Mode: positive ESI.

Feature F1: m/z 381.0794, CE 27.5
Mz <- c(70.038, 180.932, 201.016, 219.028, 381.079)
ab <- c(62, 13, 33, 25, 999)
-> Tentative composition C15H18NaO10+.

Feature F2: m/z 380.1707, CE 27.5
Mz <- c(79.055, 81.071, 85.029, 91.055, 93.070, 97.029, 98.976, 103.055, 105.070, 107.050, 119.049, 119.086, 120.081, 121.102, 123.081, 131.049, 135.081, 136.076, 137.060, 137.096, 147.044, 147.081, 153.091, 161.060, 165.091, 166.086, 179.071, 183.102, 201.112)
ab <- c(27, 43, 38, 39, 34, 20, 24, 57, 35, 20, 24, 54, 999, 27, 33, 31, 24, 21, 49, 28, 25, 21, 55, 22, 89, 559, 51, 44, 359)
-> C19H26NO7+; most likely C19H25NO7 as [M+H]+. No structure assigned. Likely class: Carboxylic acids and derivatives.
Peak assignments: m/z 81.071 C6H9+; m/z 103.055 C8H7+; m/z 119.086 C9H11+; m/z 120.081 C8H10N+; m/z 137.060 C8H9O2+; m/z 153.091 C9H13O2+; m/z 165.091 C10H13O2+; m/z 166.086 C9H12NO2+; m/z 179.071 C10H11O3+; m/z 183.102 C10H15O3+; m/z 201.112 C10H17O4+

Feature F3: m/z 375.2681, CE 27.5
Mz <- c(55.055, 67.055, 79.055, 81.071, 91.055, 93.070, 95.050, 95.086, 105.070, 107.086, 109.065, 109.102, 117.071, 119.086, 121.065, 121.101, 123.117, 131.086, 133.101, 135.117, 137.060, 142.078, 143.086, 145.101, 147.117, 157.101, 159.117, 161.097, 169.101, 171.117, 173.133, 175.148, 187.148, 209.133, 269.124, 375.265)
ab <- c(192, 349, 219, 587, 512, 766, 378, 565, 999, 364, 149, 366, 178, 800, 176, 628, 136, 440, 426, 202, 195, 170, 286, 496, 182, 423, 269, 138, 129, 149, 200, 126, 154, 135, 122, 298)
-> Tentative composition C27H35O+.
Ranked candidates: 3-hydroxy-10'-apo-alpha-carotenal, CC(C=CC=O)=CC=CC=C(C)C=CC=C(C)C=CC1C(C)=CC(O)CC1(C)C as [M+H-H2O]+ (0.13); CC(C=CC=O)=CC=CC=C(C)C=CC=C(C)C=CC1C(C)=CC=CC1(C)C as [M+H]+ (in silico) (0.09); none of these (0.78)
Peak assignments: m/z 55.055 C4H7+; m/z 67.055 C5H7+; m/z 79.055 C6H7+; m/z 81.071 C6H9+; m/z 91.055 C7H7+; m/z 93.070 C7H9+; m/z 95.050 C6H7O+; m/z 95.086 C7H11+; m/z 105.070 C8H9+; m/z 107.086 C8H11+; m/z 109.065 C7H9O+; m/z 109.102 C8H13+; m/z 117.071 C9H9+; m/z 119.086 C9H11+; m/z 121.065 C8H9O+; m/z 121.101 C9H13+; m/z 123.117 C9H15+; m/z 131.086 C10H11+; m/z 133.101 C10H13+; m/z 135.117 C10H15+; m/z 142.078 C11H10+•; m/z 143.086 C11H11+; m/z 145.101 C11H13+; m/z 147.117 C11H15+; m/z 157.101 C12H13+; m/z 159.117 C12H15+; m/z 161.097 C11H13O+; m/z 169.101 C13H13+; m/z 171.117 C13H15+; m/z 173.133 C13H17+; m/z 175.148 C13H19+; m/z 187.148 C14H19+; m/z 209.133 C16H17+; m/z 375.265 C27H35O+ (precursor)

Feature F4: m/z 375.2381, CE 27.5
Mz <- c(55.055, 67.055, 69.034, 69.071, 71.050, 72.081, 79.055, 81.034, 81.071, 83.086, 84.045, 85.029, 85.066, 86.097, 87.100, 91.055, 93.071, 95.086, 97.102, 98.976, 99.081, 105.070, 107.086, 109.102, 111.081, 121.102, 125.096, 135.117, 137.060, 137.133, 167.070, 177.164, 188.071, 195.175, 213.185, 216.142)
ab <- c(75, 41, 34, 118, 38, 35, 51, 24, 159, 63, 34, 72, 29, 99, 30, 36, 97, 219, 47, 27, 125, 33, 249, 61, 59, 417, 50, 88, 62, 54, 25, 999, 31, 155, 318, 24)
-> [M+H]+ of C19H34O7; a weak lead is Tsangane L 3-glucoside, CC1=C(CCC(C)O)C(C)(C)CC(OC2OC(CO)C(O)C(O)C2O)C1 or something close to it. Likely class: Prenol lipids.
Ranked candidates for C19H34O7 [M+H]+: Tsangane L 3-glucoside, CC1=C(CCC(C)O)C(C)(C)CC(OC2OC(CO)C(O)C(O)C2O)C1 (0.32); CC1=C(CCC(C)OC2OC(CO)C(O)C(O)C2O)C(C)(C)CC(O)C1 (0.12); none of these (0.56)
Peak assignments: m/z 55.055 C4H7+; m/z 67.055 C5H7+; m/z 69.071 C5H9+; m/z 79.055 C6H7+; m/z 81.071 C6H9+; m/z 83.086 C6H11+; m/z 85.029 C4H5O2+; m/z 93.071 C7H9+; m/z 95.086 C7H11+; m/z 97.102 C7H13+; m/z 99.081 C6H11O+; m/z 107.086 C8H11+; m/z 109.102 C8H13+; m/z 111.081 C7H11O+; m/z 121.102 C9H13+; m/z 125.096 C8H13O+; m/z 135.117 C10H15+; m/z 137.060 C8H9O2+; m/z 137.133 C10H17+; m/z 177.164 C13H21+; m/z 195.175 C13H23O+; m/z 213.185 C13H25O2+

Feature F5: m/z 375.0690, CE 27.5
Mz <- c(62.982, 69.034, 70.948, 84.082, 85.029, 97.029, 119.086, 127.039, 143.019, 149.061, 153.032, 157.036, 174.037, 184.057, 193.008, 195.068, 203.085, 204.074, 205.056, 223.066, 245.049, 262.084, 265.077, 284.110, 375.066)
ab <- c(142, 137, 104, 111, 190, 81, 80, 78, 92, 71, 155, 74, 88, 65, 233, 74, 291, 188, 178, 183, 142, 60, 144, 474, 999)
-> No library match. Formula: undetermined. Low-mass fragments fit 119.086 C9H11+, 97.029 C5H5O2+, 85.029 C4H5O2+.

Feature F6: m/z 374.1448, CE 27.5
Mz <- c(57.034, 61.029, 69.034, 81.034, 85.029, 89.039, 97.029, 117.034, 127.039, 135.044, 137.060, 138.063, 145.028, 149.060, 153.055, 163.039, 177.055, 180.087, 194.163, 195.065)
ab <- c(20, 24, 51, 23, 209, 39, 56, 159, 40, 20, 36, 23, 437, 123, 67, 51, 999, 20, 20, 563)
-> [M+NH4]+ of C16H20O9; a weak lead is COc1cc(C=CC(=O)O)ccc1OC1OC(CO)C(O)C(O)C1O or something close to it. Likely class: Organooxygen compounds.
Ranked candidates for C16H20O9 [M+NH4]+: COc1cc(C=CC(=O)O)ccc1OC1OC(CO)C(O)C(O)C1O (0.60); Feruloyl Hexoside, COc1cc(C=CC(=O)OC2OC(CO)C(O)C(O)C2O)ccc1O (0.12); none of these (0.28)
Peak assignments: m/z 69.034 C4H5O+; m/z 85.029 C4H5O2+; m/z 97.029 C5H5O2+; m/z 117.034 C8H5O+; m/z 127.039 C6H7O3+; m/z 145.028 C9H5O2+; m/z 149.060 C9H9O2+; m/z 153.055 C8H9O3+; m/z 163.039 C9H7O3+; m/z 177.055 C10H9O3+; m/z 195.065 C10H11O4+

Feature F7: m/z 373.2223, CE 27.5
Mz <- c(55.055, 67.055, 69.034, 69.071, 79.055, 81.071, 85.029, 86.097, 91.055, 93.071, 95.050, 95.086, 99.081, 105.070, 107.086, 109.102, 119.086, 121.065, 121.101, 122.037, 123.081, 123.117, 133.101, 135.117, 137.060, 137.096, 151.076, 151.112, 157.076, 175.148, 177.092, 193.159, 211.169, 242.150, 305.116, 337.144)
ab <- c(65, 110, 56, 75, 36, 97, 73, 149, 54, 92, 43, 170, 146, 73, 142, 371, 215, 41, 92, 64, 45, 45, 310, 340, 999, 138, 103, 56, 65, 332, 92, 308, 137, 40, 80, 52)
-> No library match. Formula: undetermined. Precursor loses C6H10O5 to 211.169, C6H12O6 to 193.159. Low-mass fragments fit 157.076 C10H9N2+, 151.112 C10H15O+, 151.076 C9H11O2+, 137.096 C9H13O+, 135.117 C10H15+, 133.101 C10H13+, 121.101 C9H13+, 119.086 C9H11+, 109.102 C8H13+, 107.086 C8H11+, 105.070 C8H9+, 99.081 C6H11O+, 95.086 C7H11+, 93.071 C7H9+, 91.055 C7H7+, 85.029 C4H5O2+.

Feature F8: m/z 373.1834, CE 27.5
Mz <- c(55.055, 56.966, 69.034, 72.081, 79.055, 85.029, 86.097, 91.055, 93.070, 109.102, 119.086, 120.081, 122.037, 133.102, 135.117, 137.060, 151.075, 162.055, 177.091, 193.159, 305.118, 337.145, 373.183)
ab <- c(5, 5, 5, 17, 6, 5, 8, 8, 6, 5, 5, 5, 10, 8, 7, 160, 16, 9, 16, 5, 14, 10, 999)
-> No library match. Formula: undetermined. Low-mass fragments fit 133.102 C10H13+.

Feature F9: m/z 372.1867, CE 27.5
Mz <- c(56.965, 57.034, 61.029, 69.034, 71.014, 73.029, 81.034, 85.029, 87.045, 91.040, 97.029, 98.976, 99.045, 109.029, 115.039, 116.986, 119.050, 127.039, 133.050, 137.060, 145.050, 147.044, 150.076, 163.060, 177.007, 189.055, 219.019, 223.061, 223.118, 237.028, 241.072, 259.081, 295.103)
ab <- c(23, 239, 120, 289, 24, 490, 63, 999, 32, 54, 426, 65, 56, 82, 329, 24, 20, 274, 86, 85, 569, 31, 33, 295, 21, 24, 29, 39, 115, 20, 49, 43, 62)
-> [M+NH4]+ of C14H26O10; a weak lead is CCCOC1OC(COC2OCC(O)C(O)C2O)C(O)C(O)C1O or something close to it. Likely class: Organooxygen compounds.
Ranked candidates for C14H26O10 [M+NH4]+: CCCOC1OC(COC2OCC(O)C(O)C2O)C(O)C(O)C1O (0.25); CC(C)OC1OC(COC2OCC(O)C(O)C2O)C(O)C(O)C1O (0.04); none of these (0.71)
Peak assignments: m/z 57.034 C3H5O+; m/z 61.029 C2H5O2+; m/z 69.034 C4H5O+; m/z 73.029 C3H5O2+; m/z 81.034 C5H5O+; m/z 85.029 C4H5O2+; m/z 91.040 C3H7O3+; m/z 97.029 C5H5O2+; m/z 99.045 C5H7O2+; m/z 109.029 C6H5O2+; m/z 115.039 C5H7O3+; m/z 127.039 C6H7O3+; m/z 133.050 C5H9O4+; m/z 137.060 C8H9O2+; m/z 145.050 C6H9O4+; m/z 163.060 C6H11O5+; m/z 223.118 C9H19O6+; m/z 241.072 C11H13O6+; m/z 259.081 C11H15O7+; m/z 295.103 C11H19O9+

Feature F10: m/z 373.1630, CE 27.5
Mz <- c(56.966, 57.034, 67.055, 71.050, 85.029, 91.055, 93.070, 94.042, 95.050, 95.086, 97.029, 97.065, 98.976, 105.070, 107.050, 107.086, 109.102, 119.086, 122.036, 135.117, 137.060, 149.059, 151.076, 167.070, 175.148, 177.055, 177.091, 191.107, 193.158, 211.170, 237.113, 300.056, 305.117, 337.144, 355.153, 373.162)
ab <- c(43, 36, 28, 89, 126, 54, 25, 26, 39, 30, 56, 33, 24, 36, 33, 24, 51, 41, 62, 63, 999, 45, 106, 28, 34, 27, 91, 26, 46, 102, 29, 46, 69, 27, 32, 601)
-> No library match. Formula: undetermined. Low-mass fragments fit 151.076 C9H11O2+, 135.117 C10H15+, 109.102 C8H13+, 97.029 C5H5O2+, 91.055 C7H7+, 85.029 C4H5O2+.

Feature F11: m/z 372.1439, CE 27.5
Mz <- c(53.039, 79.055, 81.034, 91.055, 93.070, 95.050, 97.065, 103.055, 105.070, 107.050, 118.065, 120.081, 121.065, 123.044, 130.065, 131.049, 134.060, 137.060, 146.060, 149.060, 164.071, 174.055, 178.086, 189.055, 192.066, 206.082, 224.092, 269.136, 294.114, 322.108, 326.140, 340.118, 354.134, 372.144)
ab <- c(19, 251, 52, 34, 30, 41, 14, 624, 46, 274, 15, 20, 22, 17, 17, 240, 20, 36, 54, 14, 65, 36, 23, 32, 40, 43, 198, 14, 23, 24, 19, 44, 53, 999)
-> Tentative composition C20H22NO6+.
Peak assignments: m/z 79.055 C6H7+; m/z 81.034 C5H5O+; m/z 91.055 C7H7+; m/z 93.070 C7H9+; m/z 95.050 C6H7O+; m/z 103.055 C8H7+; m/z 105.070 C8H9+; m/z 107.050 C7H7O+; m/z 131.049 C9H7O+; m/z 137.060 C8H9O2+; m/z 146.060 C9H8NO+; m/z 164.071 C9H10NO2+; m/z 174.055 C10H8NO2+; m/z 189.055 C11H9O3+; m/z 192.066 C10H10NO3+; m/z 206.082 C11H12NO3+; m/z 224.092 C11H14NO4+; m/z 340.118 C19H18NO5+; m/z 354.134 C20H20NO5+; m/z 372.144 C20H22NO6+ (precursor)

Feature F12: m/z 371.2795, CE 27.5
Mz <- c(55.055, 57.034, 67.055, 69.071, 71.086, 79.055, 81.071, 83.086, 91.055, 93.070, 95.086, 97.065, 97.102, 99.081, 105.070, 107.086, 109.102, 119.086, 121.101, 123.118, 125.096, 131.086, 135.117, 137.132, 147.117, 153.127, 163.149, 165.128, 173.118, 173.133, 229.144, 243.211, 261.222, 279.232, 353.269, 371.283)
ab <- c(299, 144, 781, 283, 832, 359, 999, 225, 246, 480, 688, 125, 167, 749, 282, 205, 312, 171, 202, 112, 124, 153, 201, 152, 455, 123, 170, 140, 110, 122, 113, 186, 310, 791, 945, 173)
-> C21H39O5+; most likely C21H38O5 as [M+H]+. No structure assigned.
Peak assignments: m/z 55.055 C4H7+; m/z 57.034 C3H5O+; m/z 67.055 C5H7+; m/z 69.071 C5H9+; m/z 71.086 C5H11+; m/z 79.055 C6H7+; m/z 81.071 C6H9+; m/z 83.086 C6H11+; m/z 91.055 C7H7+; m/z 93.070 C7H9+; m/z 95.086 C7H11+; m/z 97.065 C6H9O+; m/z 97.102 C7H13+; m/z 99.081 C6H11O+; m/z 105.070 C8H9+; m/z 107.086 C8H11+; m/z 109.102 C8H13+; m/z 119.086 C9H11+; m/z 121.101 C9H13+; m/z 123.118 C9H15+; m/z 125.096 C8H13O+; m/z 131.086 C10H11+; m/z 135.117 C10H15+; m/z 137.132 C10H17+; m/z 147.117 C11H15+; m/z 153.127 C10H17O+; m/z 163.149 C12H19+; m/z 165.128 C11H17O+; m/z 173.118 C9H17O3+; m/z 173.133 C13H17+; m/z 229.144 C12H21O4+; m/z 243.211 C18H27+; m/z 261.222 C18H29O+; m/z 279.232 C18H31O2+; m/z 353.269 C21H37O4+; m/z 371.283 C21H39O5+ (precursor)

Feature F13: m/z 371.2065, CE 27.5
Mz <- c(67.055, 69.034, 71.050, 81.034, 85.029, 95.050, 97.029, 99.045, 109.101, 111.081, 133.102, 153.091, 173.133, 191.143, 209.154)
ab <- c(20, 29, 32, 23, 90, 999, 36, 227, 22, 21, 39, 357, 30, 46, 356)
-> C19H31O7+; most likely C19H30O7 as [M+H]+. No structure assigned.
Peak assignments: m/z 85.029 C4H5O2+; m/z 95.050 C6H7O+; m/z 99.045 C5H7O2+; m/z 153.091 C9H13O2+; m/z 191.143 C13H19O+; m/z 209.154 C13H21O2+

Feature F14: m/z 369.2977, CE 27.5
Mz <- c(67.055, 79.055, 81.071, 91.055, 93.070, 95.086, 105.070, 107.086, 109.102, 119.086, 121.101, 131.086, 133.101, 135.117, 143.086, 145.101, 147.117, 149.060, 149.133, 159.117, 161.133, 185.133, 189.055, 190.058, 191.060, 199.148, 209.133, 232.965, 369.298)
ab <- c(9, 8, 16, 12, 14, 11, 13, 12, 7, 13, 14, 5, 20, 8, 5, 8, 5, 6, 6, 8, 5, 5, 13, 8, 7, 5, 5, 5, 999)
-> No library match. Formula: undetermined. Low-mass fragments fit 161.133 C12H17+, 159.117 C12H15+, 147.117 C11H15+, 145.101 C11H13+, 143.086 C11H11+, 135.117 C10H15+, 133.101 C10H13+, 131.086 C10H11+, 121.101 C9H13+, 119.086 C9H11+, 109.102 C8H13+, 107.086 C8H11+, 105.070 C8H9+, 95.086 C7H11+, 93.070 C7H9+, 91.055 C7H7+, 81.071 C6H9+. Commonly read as 91.055 (benzyl or tropylium), though other structures fit.

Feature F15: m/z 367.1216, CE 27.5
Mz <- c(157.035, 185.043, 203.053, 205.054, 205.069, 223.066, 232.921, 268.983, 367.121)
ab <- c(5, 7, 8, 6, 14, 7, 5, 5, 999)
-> [M+Na]+ of C12H24O11; a weak lead is maltitol, OCC(O)C(O)C(OC1OC(CO)C(O)C(O)C1O)C(O)CO or something close to it. Likely class: Fatty Acyls.
Ranked candidates for C12H24O11 [M+Na]+: maltitol, OCC(O)C(O)C(OC1OC(CO)C(O)C(O)C1O)C(O)CO (0.61); beta-Galf-(1->3)-Man-OH, OCC(O)C(O)C(OC1OC(C(O)CO)C(O)C1O)C(O)CO (0.03); none of these (0.36)
Peak assignments: m/z 157.035 C3H9O7+; m/z 185.043 C6H10NaO5+; m/z 203.053 C6H12NaO6+; m/z 205.069 C6H14NaO6+; m/z 367.121 C12H24NaO11+ (precursor)

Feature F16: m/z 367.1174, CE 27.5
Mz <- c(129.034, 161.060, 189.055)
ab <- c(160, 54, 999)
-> Tentative composition C21H19O6+.
Peak assignments: m/z 129.034 C9H5O+; m/z 161.060 C10H9O2+; m/z 189.055 C11H9O3+

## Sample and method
Species named by the depositors: Gardenia jasminoides
Mass spectrometer: Q Exactive
Dataset: Reference metabolome of Gardenia jasminoides, several tissues, redundant spectra removed
